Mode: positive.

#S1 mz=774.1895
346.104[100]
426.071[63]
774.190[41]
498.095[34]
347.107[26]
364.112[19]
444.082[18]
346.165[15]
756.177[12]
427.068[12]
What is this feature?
Ion C29H37N5O18P+, likely [M+H]+ of C29H36N5O18P; structure open. Likely class: Carboxylic acids and derivatives. Retention 3.2 min.
Fragment ions: 774.190 precursor; 756.177 C29H35N5O17P+ (loss of H2O)
Structure candidates for C29H36N5O18P [M+H]+, most likely first: CC(OP(=O)(O)OCC(O)C(O)C(O)Cn1c2cc(=O)ccc-2cc2c(O)nc(O)nc21)C(=O)NC(CCC(=O)NC(CCC(=O)O)C(=O)O)C(=O)O 38%; CC(OP(=O)(O)OCC(O)C(O)C(O)CC1C(=O)C=Cc2cc3c(=O)[nH]c(=O)[nH]c3nc21)C(=O)NC(CCC(=O)NC(CCC(=O)O)C(=O)O)C(=O)O 8%; CC(OP(=O)(O)OCC(O)C(O)C(O)Cn1c2cc(=O)ccc-2cc2c(=O)[nH]c(=O)[nH]c21)C(=O)NC(CCC(=O)O)C(=O)NC(CCC(=O)O)C(=O)O 6%; CC(OP(=O)(O)OCC(O)C(O)C(O)Cn1c2nc(=O)nc(O)c-2cc2ccc(O)cc21)C(=O)NC(CCC(=O)NC(CCC(=O)O)C(=O)O)C(=O)O 5%; not listed 43%

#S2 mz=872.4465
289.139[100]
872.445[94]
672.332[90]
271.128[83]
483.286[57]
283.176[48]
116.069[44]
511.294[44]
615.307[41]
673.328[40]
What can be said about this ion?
Fragments with one fitting formula: 116.069 C5H10NO2+. Retention 3.1 min.

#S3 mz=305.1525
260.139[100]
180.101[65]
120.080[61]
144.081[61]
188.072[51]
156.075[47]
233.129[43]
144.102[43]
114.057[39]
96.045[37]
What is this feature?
Fragments with one fitting formula: 114.057 C5H8NO2+. Retention 3.1 min.

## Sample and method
Organism: Homo sapiens
MS platform: maXis
Study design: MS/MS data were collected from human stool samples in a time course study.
Method: maXis instrument, MS/MS
Material: stool
Dataset: Human Stool Study from Human Stool
